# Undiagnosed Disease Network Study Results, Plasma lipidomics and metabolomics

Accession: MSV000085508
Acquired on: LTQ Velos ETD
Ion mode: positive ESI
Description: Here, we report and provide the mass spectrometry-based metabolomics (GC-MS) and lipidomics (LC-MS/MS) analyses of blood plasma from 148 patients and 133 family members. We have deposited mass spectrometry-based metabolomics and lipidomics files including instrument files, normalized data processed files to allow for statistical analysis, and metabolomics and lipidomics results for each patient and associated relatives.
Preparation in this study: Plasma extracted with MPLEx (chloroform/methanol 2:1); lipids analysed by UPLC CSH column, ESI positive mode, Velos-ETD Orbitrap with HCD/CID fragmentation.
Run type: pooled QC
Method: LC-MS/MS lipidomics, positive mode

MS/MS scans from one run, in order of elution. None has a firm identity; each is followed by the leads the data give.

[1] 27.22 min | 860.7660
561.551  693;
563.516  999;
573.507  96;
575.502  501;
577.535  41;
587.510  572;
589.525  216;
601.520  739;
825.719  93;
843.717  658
The ion is C54H102NO6+.

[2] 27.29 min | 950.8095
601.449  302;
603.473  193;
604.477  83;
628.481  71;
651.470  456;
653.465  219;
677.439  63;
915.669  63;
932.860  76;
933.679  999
Tentative composition C61H108NO6+. A better scan would help confirm this. Much of the strong signal is not assigned to this ion.

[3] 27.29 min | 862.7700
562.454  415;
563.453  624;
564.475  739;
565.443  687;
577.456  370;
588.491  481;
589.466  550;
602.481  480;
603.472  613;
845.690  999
Tentative composition C54H102NO6+. The selected precursor is its M+2 isotope peak.

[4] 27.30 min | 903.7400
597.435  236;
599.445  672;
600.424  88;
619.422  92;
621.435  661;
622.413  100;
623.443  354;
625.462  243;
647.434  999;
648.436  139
The ion is C57H100NaO6+. A better scan would help confirm this.

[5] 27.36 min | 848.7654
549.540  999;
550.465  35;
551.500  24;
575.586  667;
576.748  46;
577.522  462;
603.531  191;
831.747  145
Tentative composition C53H102NO6+. A better scan would help confirm this.

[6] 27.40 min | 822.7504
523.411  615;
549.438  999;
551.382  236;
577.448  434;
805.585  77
Tentative composition C51H100NO6+. A better scan would help confirm this. Much of the strong signal is not assigned to this ion.

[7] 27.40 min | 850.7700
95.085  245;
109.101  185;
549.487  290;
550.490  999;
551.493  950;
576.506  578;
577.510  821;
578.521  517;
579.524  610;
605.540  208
The ion is C53H102NO6+. The selected precursor is its M+2 isotope peak.

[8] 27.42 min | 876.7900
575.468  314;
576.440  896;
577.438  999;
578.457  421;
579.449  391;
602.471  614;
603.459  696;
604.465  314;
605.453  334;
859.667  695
Tentative composition C55H104NO6+. The selected precursor is its M+2 isotope peak.

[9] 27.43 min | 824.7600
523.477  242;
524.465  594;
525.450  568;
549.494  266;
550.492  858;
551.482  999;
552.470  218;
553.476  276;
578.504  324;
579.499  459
Tentative composition C51H100NO6+. The selected precursor is its M+2 isotope peak.

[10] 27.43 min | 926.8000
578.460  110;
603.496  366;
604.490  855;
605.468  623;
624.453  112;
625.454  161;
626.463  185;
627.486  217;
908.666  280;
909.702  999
Tentative composition C59H106NO6+. The selected precursor is its M+2 isotope peak.

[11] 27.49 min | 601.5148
95.085  617 (C7H11+);
97.101  183 (C7H13+);
109.101  418 (C8H13+);
121.101  330 (C9H13+);
123.117  250 (C9H15+);
135.117  323 (C10H15+);
149.132  187 (C11H17+);
263.237  255 (C18H31O+);
265.252  191 (C18H33O+);
601.519  999 (C39H69O4+ precursor)
Ion C39H69O4+, likely [M+H-H2O]+ of C39H70O5; structure open.

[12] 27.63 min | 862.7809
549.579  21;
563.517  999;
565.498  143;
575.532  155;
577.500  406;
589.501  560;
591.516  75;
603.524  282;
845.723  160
Tentative composition C54H104NO6+.

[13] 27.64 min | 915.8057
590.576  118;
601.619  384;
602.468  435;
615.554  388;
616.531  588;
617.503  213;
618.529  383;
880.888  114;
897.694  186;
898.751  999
Tentative composition C57H107N2O6+. Another ion of the same compound would help confirm this.

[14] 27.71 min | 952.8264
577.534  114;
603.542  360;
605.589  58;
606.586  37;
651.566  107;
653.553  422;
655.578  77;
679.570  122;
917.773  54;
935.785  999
The ion is C61H110NO6+.

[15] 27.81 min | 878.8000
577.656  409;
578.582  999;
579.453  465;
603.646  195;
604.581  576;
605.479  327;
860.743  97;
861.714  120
Tentative composition C55H106NO6+. The selected precursor is its M+2 isotope peak.

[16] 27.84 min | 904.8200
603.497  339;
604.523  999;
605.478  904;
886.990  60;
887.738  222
Tentative composition C57H108NO6+. The selected precursor is its M+2 isotope peak.

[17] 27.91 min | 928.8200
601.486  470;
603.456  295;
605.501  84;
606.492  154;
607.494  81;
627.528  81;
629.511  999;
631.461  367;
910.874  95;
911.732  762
Tentative composition C59H108NO6+. The selected precursor is its M+2 isotope peak.

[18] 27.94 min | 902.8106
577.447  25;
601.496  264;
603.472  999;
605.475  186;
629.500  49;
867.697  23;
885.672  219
Tentative composition C57H108NO6+. Much of the strong signal is not assigned to this ion.

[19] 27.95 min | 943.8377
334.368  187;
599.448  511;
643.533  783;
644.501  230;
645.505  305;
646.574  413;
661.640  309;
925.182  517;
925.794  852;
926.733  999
The ion is C59H111N2O6+. Another ion of the same compound would help confirm this.

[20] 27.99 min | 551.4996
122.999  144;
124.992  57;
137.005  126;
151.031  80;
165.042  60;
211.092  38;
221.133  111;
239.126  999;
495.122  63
The ion is C35H67O4+. A better scan would help confirm this.

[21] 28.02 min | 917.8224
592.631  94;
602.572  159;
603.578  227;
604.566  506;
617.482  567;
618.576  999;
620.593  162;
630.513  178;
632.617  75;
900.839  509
Tentative composition C57H109N2O6+. Another ion of the same compound would help confirm this.

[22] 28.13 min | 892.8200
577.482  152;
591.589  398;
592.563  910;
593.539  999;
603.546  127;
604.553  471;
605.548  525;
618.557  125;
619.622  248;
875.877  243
Tentative composition C56H108NO6+. The selected precursor is its M+2 isotope peak.

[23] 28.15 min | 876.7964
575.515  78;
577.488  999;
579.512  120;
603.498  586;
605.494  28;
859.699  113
The ion is C55H106NO6+. A better scan would help confirm this.

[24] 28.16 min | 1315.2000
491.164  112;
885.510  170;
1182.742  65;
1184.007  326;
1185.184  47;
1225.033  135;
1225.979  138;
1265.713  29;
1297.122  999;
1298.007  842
The ion is C90H156NO4+. Another ion of the same compound would help confirm this. Much of the strong signal is not assigned to this ion.

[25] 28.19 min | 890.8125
577.501  165;
589.536  159 (C35H73O6+);
591.494  999 (C37H67O5+);
593.527  111;
603.520  513 (C38H69NO4+•);
605.540  78;
617.523  181;
873.763  119
The ion is C56H108NO6+. Likely class: Glycerolipids. A better scan would help confirm this.

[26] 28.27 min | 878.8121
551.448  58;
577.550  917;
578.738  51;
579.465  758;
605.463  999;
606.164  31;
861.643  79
Tentative composition C55H108NO6+. Much of the strong signal is not assigned to this ion.

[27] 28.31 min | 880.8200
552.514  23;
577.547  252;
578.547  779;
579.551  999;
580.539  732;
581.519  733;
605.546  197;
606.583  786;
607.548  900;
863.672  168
The ion is C55H108NO6+. The selected precursor is its M+2 isotope peak.

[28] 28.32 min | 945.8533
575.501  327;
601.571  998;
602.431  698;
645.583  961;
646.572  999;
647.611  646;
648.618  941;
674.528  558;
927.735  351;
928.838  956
Tentative composition C59H113N2O6+. Another ion of the same compound would help confirm this.

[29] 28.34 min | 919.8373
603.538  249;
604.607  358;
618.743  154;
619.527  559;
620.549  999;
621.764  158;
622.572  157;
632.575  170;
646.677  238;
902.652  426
Tentative composition C57H111N2O6+. Another ion of the same compound would help confirm this.

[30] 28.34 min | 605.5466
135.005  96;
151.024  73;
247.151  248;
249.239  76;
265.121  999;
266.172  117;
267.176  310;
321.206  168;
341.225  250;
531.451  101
The ion is C39H73O4+. A better scan would help confirm this.

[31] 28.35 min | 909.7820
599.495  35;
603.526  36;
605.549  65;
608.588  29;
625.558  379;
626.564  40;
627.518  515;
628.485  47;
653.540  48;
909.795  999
The ion is C57H106NaO6+. A better scan would help confirm this.

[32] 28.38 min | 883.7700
577.519  97 (C37H69O4+);
579.531  106;
580.559  32;
599.519  922;
600.544  104;
601.513  786 (C37H70NaO4+);
602.462  61;
605.538  119;
627.530  999 (C39H72NaO4+);
628.519  89
Ion C55H104NaO6+, likely [M+Na]+ of C55H104O6; structure open. A better scan would help confirm this.

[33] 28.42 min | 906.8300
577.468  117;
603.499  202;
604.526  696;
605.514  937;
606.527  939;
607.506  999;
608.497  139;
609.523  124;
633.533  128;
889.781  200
Tentative composition C57H110NO6+. The selected precursor is its M+2 isotope peak.

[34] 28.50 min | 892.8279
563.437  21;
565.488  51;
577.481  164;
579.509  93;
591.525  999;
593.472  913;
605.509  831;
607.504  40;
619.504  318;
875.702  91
Tentative composition C56H110NO6+. Much of the strong signal is not assigned to this ion.
